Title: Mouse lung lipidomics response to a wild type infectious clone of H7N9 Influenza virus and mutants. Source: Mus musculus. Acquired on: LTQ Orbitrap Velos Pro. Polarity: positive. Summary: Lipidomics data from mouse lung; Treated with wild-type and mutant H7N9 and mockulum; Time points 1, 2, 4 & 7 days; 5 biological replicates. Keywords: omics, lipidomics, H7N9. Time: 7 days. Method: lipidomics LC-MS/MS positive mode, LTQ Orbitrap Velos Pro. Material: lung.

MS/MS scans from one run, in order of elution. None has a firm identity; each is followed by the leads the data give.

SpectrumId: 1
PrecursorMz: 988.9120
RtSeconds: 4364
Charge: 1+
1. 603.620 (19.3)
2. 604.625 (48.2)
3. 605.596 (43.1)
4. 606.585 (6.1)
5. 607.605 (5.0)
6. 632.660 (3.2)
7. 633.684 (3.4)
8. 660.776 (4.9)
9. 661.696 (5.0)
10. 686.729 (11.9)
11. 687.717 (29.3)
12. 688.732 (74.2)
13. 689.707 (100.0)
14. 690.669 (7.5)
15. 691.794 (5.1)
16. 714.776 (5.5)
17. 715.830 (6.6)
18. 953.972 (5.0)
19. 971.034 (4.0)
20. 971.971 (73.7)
Ion formula probably C63H120NO6+. What was isolated is the M+2 isotope of that ion.

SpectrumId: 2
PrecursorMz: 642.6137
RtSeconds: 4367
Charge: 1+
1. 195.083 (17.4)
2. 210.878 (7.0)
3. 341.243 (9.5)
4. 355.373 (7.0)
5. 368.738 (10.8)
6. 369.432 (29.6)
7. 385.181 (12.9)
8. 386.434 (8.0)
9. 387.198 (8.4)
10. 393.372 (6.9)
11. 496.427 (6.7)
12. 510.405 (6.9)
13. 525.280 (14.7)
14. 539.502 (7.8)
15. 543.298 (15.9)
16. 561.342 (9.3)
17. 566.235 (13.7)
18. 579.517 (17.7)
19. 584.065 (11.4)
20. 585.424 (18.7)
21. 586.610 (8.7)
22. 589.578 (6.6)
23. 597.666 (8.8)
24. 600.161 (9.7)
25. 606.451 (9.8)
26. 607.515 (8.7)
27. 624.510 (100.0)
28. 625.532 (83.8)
Ion formula probably C43H80NO2+.

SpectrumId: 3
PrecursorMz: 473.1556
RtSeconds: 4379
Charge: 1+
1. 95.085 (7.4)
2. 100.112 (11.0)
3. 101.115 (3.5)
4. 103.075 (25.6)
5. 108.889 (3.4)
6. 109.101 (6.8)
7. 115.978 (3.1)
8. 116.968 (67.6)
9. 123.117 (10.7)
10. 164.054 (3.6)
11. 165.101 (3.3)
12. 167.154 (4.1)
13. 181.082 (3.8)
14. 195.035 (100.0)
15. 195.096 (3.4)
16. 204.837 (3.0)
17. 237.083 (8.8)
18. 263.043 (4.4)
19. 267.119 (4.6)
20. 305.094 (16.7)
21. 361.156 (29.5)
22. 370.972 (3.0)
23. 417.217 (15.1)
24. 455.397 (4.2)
Fragments with one fitting formula: 109.101 C8H13+, 103.075 C5H11O2+, 100.112 C6H14N+, 95.085 C7H11+.

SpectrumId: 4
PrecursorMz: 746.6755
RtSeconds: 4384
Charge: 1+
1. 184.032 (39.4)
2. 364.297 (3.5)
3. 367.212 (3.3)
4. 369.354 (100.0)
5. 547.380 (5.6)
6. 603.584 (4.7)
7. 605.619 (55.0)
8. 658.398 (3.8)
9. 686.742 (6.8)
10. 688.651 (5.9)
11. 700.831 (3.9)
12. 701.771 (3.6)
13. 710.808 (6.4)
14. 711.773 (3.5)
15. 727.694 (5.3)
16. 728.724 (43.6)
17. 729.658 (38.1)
Ion formula probably C51H88NO2+.

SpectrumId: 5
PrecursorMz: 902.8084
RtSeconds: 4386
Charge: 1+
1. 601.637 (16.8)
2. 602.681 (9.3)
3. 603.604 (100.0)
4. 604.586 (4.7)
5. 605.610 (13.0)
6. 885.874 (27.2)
Ion formula probably C57H108NO6+.
Peak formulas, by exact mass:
- 603.604 = C41H79O2+

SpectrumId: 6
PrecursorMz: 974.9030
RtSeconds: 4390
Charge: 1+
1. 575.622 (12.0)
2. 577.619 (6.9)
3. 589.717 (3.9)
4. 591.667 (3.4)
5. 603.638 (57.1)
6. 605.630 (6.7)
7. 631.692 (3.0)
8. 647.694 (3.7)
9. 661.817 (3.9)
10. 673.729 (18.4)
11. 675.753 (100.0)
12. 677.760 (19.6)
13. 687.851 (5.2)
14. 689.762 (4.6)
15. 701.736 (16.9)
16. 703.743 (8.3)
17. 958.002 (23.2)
Ion formula probably C62H120NO6+.

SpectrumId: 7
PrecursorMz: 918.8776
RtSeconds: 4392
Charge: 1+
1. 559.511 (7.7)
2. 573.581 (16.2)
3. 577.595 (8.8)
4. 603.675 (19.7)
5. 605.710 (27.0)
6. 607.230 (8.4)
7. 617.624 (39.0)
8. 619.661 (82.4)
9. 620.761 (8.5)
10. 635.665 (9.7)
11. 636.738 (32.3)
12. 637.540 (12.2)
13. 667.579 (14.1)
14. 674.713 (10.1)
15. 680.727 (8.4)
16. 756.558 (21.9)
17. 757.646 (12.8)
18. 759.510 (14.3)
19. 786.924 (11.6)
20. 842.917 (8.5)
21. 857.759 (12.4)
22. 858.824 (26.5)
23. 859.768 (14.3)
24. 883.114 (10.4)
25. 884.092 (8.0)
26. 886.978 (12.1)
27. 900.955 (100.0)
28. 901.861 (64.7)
Ion formula probably C59H116NO5+.

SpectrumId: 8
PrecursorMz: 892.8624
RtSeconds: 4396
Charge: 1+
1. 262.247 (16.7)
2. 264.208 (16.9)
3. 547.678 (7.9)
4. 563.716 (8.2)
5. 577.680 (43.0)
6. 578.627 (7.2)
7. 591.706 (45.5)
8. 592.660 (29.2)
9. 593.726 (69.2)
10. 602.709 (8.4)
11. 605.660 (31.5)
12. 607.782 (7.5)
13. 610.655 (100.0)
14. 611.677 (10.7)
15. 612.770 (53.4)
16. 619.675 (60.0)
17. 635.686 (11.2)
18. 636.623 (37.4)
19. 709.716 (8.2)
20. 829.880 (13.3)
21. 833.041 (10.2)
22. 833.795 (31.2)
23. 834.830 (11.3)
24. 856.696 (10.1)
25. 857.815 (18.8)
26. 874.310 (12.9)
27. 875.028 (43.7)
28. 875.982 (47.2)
Ion formula probably C57H114NO5+.

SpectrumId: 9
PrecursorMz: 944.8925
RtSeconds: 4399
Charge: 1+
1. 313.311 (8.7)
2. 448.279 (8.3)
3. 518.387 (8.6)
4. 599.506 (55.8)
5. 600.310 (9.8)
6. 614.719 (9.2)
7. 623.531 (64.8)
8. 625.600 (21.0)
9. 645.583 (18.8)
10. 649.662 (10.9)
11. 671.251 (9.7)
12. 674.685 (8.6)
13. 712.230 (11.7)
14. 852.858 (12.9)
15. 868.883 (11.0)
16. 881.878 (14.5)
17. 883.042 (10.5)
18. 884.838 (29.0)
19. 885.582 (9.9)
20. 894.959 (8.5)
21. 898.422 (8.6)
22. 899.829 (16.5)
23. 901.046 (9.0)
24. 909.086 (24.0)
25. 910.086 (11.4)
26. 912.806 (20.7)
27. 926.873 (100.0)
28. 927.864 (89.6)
Ion formula probably C61H118NO5+.

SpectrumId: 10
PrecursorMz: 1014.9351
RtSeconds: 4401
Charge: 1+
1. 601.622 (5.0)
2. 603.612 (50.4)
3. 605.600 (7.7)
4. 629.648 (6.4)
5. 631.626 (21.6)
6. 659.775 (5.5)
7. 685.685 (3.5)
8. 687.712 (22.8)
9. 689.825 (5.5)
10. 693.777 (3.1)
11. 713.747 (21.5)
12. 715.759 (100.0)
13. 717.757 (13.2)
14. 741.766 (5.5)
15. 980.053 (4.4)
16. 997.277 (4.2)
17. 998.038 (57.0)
Ion formula probably C65H124NO6+.

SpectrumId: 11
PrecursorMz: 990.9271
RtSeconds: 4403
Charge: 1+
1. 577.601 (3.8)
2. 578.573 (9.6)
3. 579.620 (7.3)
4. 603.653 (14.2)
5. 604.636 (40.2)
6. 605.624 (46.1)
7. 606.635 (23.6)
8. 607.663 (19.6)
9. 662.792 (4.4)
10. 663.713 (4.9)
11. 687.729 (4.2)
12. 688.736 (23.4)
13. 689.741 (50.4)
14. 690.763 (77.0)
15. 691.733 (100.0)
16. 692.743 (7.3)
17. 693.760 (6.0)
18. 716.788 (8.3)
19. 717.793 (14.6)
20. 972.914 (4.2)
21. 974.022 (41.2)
Ion formula probably C63H122NO6+. What was isolated is the M+2 isotope of that ion.

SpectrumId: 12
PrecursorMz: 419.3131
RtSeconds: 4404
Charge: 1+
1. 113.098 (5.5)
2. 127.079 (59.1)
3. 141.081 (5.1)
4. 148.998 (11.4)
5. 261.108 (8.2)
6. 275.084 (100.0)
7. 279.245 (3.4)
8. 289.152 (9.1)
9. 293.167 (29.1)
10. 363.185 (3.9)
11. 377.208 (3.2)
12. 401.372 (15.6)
The ion is C26H43O4+. A better scan would help confirm this. Much of the strong signal is not assigned to this ion.

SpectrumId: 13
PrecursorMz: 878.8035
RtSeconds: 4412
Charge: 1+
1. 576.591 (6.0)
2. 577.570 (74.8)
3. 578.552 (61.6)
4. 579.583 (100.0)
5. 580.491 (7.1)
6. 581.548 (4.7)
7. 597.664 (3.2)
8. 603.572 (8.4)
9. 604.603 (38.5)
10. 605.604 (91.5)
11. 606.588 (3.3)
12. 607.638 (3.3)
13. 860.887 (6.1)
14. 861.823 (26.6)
The ion is C55H106NO6+. What was isolated is the M+2 isotope of that ion.

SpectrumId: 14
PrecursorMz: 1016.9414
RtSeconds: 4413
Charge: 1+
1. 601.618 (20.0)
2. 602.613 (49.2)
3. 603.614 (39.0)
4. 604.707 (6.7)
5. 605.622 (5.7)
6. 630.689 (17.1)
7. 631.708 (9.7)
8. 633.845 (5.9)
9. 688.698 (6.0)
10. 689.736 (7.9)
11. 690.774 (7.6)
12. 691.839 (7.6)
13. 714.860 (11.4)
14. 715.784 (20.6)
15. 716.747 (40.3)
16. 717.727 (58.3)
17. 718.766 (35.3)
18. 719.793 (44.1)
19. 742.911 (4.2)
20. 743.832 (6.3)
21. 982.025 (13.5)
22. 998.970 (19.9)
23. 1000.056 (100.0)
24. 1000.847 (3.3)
Ion formula probably C65H124NO6+. What was isolated is the M+2 isotope of that ion.

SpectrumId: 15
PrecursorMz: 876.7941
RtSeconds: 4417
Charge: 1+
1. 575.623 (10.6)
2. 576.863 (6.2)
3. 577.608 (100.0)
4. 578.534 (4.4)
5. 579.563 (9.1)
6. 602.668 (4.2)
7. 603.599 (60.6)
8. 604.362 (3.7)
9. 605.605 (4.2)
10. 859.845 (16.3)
The ion is C55H106NO6+. A better scan would help confirm this.

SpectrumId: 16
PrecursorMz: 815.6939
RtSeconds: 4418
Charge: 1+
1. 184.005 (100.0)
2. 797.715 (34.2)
The ion is C47H96N2O6P+. A better scan would help confirm this.

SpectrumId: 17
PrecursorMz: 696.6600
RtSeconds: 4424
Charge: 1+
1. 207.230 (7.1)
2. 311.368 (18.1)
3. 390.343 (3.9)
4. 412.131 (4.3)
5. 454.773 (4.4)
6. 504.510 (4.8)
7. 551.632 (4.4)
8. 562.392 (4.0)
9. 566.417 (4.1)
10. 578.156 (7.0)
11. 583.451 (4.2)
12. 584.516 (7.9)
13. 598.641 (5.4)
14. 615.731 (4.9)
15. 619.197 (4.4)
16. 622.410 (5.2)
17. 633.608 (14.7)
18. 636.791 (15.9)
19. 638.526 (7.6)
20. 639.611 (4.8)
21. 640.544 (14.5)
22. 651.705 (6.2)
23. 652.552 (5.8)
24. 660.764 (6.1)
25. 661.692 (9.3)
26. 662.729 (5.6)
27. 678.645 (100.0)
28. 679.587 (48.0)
Ion formula probably C47H86NO2+.

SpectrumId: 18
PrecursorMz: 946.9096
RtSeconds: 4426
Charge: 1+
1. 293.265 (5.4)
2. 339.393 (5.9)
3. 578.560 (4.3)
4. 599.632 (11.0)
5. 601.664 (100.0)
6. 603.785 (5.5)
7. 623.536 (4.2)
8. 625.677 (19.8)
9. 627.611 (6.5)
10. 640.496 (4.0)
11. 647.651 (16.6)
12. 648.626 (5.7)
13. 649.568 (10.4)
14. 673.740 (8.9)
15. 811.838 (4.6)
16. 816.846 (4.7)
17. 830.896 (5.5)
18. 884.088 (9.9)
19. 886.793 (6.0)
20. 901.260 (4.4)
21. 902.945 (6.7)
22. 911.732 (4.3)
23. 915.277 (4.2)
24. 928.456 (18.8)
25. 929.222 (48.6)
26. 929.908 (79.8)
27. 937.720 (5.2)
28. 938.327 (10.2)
Ion formula probably C61H120NO5+. (p = 0.79).
Peak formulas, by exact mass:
- 816.846 = C55H110NO2+
- 648.626 = C42H82NO3+
- 601.664 = C43H85+

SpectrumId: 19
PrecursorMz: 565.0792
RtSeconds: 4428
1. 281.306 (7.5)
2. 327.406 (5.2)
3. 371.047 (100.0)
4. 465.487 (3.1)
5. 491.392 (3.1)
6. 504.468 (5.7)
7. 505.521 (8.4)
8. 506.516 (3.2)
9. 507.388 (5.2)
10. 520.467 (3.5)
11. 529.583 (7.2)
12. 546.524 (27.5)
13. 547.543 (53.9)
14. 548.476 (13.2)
Tentatively dTDP-D-glucose, Cc1cn(C2CC(O)C(COP(=O)(O)OP(=O)(O)OC3OC(CO)C(O)C(O)C3O)O2)c(=O)[nH]c1=O or a related isomer (C16H26N2O16P2, [M+H]+). (p = 0.58).
Possible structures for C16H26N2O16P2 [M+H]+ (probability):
- dTDP-D-glucose, Cc1cn(C2CC(O)C(COP(=O)(O)OP(=O)(O)OC3OC(CO)C(O)C(O)C3O)O2)c(=O)[nH]c1=O 0.58
- not listed 0.42
Peak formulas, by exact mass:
- 371.047 = C10H16N2O11P+
